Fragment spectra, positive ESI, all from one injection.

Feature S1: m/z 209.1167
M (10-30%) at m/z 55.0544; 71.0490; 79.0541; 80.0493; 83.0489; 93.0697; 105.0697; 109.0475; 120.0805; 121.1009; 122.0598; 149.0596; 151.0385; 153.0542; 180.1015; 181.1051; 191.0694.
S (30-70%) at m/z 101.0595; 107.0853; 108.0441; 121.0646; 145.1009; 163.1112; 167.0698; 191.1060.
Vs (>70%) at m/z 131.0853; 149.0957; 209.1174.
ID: Precursor loses H2O to 191.1060, C3H6 to 167.0698, C2H4O2 to 149.0957, CH2O2 + H2O to 145.1009. Low-mass fragments fit 163.1112 C11H15O+, 149.0957 C10H13O+, 145.1009 C11H13+, 131.0853 C10H11+, 121.0646 C8H9O+, 107.0853 C8H11+, 101.0595 C5H9O2+, 55.0544 C4H7+. Retention 2.7 min.

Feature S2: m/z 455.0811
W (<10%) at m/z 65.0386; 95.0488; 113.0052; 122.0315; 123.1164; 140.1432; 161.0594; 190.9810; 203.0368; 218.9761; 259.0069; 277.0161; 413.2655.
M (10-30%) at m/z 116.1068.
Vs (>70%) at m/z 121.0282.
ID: Low-mass fragments fit 116.1068 C6H14NO+, 65.0386 C5H5+. Retention 2.5 min.

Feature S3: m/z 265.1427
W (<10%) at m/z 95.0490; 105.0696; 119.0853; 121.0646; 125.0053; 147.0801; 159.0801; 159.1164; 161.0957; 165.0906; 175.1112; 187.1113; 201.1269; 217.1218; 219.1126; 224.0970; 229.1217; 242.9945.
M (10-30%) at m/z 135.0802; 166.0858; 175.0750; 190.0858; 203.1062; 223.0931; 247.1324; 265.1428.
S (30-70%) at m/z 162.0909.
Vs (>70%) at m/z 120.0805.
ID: Precursor loses H2O to 247.1324. Low-mass fragments fit 159.1164 C12H15+, 135.0802 C9H11O+, 121.0646 C8H9O+, 120.0805 C8H10N+, 119.0853 C9H11+, 105.0696 C8H9+, 95.0490 C6H7O+. Retention 2.6 min.

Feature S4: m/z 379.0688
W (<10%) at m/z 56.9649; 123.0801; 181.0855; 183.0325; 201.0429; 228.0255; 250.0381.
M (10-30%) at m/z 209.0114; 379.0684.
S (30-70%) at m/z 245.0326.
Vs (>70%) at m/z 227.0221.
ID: Reads as metal adduct ion. Confidence 0.76. Retention 2.6 min.

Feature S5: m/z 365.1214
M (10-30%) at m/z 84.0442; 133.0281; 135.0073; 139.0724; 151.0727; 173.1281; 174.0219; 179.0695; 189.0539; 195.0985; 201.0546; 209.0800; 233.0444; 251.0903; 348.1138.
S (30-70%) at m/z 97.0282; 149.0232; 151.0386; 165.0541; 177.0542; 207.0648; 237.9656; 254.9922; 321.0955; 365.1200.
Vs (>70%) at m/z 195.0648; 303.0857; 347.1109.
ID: Precursor loses H2O to 347.1109. Tentative composition C18H21O8+. Confidence 0.77. Retention 2.7 min.

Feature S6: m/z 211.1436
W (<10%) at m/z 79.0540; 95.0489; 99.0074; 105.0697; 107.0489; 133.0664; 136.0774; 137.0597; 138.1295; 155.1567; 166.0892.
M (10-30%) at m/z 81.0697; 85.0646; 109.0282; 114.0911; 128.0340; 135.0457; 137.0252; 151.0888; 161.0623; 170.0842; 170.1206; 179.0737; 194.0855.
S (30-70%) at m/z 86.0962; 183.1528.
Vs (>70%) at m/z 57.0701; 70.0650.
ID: Low-mass fragments fit 114.0911 C6H12NO+, 109.0282 C6H5O2+, 95.0489 C6H7O+, 86.0962 C5H12N+, 85.0646 C5H9O+, 81.0697 C6H9+, 70.0650 C4H8N+, 57.0701 C4H9+. Retention 2.6 min.

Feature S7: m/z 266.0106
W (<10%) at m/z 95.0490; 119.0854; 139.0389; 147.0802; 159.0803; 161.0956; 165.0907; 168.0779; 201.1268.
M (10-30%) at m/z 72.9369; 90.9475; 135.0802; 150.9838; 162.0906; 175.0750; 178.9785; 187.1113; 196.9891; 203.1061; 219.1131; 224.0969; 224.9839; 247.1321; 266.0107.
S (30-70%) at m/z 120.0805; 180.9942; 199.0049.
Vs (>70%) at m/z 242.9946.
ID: Likely iron adduct ion: FeC10H12NO4+. Confidence 0.75. Retention 2.6 min.

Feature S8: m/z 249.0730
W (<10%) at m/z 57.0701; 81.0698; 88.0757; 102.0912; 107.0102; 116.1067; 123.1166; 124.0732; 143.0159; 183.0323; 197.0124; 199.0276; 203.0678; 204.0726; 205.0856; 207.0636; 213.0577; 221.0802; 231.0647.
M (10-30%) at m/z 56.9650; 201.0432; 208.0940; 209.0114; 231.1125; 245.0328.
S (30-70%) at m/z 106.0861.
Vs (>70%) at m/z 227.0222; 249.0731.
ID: Tentative composition C11H14NaO5+. This ion alone may not settle the call. Some main peaks are unassigned, so the spectrum may be mixed. Retention 2.7 min.

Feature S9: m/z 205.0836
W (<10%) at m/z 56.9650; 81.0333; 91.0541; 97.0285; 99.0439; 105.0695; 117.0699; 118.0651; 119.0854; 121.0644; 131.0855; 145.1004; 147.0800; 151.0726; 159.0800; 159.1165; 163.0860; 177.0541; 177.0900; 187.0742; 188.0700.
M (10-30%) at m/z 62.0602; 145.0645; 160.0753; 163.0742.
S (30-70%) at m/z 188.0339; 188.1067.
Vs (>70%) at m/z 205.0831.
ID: Precursor loses H2O to 187.0742, C2H2O to 163.0742. Tentative composition C10H14NaO3+. A better scan would help confirm this. Retention 2.6 min.

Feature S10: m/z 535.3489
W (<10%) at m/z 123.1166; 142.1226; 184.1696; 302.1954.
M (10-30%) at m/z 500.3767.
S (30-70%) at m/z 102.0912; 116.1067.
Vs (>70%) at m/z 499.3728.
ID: Precursor loses HCl to 499.3728. Low-mass fragments fit 123.1166 C9H15+, 116.1067 C6H14NO+, 102.0912 C5H12NO+. Retention 2.5 min.

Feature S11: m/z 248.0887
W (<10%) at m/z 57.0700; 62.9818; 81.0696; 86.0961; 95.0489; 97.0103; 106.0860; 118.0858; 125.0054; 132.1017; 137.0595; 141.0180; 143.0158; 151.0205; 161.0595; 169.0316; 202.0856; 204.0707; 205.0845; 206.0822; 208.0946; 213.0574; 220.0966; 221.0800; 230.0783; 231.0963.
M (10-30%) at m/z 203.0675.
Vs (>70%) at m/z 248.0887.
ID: Precursor loses H2O to 230.0783, CH3NO to 203.0675. Likely formula C11H15NO4 ([M+Na]+, ion C11H15NNaO4+). A better scan would help confirm this. Confidence 0.90. Retention 2.7 min.

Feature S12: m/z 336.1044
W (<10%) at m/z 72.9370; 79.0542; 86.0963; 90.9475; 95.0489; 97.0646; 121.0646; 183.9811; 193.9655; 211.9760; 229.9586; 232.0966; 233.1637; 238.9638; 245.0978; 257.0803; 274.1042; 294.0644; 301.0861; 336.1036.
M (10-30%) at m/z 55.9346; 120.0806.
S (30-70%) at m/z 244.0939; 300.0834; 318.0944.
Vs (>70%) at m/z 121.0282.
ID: Precursor loses H2O to 318.0944, 2 H2O to 300.0834. Likely formula C14H19NO7 ([M+Na]+, ion C14H19NNaO7+). This ion alone may not settle the call. Confidence 0.88. Retention 2.5 min.

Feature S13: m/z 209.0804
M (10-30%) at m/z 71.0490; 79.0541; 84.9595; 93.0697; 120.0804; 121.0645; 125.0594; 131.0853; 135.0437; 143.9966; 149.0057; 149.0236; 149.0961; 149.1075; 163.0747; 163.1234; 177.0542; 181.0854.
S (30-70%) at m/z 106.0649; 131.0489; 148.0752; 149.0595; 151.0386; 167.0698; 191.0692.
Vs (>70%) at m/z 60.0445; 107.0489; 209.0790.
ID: Precursor loses H2O to 191.0692, C2H2O to 167.0698, CH2O2 to 163.0747, C2H4O2 to 149.0595. Low-mass fragments fit 149.0961 C10H13O+, 131.0853 C10H11+, 125.0594 C7H9O2+, 121.0645 C8H9O+, 107.0489 C7H7O+, 106.0649 C7H8N+, 93.0697 C7H9+, 60.0445 C2H6NO+. Retention 2.5 min.

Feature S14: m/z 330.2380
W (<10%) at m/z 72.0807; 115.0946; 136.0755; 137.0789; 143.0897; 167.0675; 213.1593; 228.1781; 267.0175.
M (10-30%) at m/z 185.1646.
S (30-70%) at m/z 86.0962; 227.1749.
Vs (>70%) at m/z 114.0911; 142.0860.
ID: Likely formula C16H31N3O4 ([M+H]+, ion C16H32N3O4+). Confidence 0.86. Retention 2.5 min.
Ranked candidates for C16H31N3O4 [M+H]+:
- Leu-Val-Val, CC(C)CC(N)C(=O)NC(C(=O)NC(C(=O)O)C(C)C)C(C)C: 0.06
- Ile-Val-Val, CCC(C)C(N)C(=O)NC(C(=O)NC(C(=O)O)C(C)C)C(C)C: 0.05
- not listed: 0.89

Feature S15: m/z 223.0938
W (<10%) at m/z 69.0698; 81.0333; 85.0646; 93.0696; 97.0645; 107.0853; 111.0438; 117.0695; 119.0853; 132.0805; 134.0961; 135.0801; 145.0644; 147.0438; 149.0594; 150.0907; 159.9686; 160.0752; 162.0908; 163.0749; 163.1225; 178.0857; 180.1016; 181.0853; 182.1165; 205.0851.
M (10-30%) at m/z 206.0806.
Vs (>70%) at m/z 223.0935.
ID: Likely formula C10H16O4 ([M+Na]+, ion C10H16NaO4+). Retention 2.7 min.

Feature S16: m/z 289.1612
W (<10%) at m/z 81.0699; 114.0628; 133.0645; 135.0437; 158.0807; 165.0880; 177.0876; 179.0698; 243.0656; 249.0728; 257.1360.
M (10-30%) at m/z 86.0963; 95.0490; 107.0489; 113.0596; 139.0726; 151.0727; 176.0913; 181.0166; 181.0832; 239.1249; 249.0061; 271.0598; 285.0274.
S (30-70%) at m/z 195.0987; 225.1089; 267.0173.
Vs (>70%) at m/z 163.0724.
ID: Likely formula C10H20N6O4 ([M+H]+, ion C10H21N6O4+). Class: Organooxygen compounds. A better scan would help confirm this. Confidence 0.89. Retention 2.6 min.
Ranked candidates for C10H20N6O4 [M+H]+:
- COCN(CO)c1nc(N)nc(N(COC)COC)n1: 0.41
- COCNc1nc(NCOC)nc(N(CO)COC)n1: 0.11
- not listed: 0.48

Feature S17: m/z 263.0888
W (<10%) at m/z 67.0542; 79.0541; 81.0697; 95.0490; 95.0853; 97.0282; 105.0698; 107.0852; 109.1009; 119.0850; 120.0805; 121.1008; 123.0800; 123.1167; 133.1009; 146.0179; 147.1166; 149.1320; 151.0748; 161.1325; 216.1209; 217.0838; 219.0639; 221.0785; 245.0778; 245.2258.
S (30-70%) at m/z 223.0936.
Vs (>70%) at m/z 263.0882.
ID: Precursor loses C2H2O to 221.0785, CH2O2 to 217.0838. Tentative composition C12H16NaO5+. Confidence 0.56. Retention 2.7 min.

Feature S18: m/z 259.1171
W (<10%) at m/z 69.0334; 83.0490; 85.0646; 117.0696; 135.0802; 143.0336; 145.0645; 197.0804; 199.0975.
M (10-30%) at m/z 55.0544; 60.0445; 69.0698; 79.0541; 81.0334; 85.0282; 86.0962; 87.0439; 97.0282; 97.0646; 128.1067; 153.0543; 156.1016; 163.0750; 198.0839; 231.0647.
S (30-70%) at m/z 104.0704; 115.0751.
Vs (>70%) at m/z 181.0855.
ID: Precursor loses C6H10O5 to 97.0646, C6H12O6 to 79.0541. Low-mass fragments fit 128.1067 C7H14NO+, 115.0751 C6H11O2+, 104.0704 C4H10NO2+, 97.0646 C6H9O+, 86.0962 C5H12N+, 81.0334 C5H5O+, 60.0445 C2H6NO+, 55.0544 C4H7+. Retention 2.7 min.

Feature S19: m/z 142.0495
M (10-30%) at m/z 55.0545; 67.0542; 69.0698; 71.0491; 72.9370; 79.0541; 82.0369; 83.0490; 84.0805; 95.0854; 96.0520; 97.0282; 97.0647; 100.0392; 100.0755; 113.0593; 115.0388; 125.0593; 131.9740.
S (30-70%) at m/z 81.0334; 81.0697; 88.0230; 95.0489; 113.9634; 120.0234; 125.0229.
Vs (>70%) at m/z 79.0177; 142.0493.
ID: Precursor loses NH3 to 125.0229, HCN to 115.0388, C2H2O to 100.0392, CH3NO to 97.0282. Composition C6H8NO3+; not identified further. Retention 2.5 min.

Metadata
Source: Alternaria
Acquired on: Q Exactive
Extract: ethyl acetate
Time: 3 weeks
Method: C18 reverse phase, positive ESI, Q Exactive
Material: fungal culture extract
Dataset: Chemical and Genetic Fungal Diversity
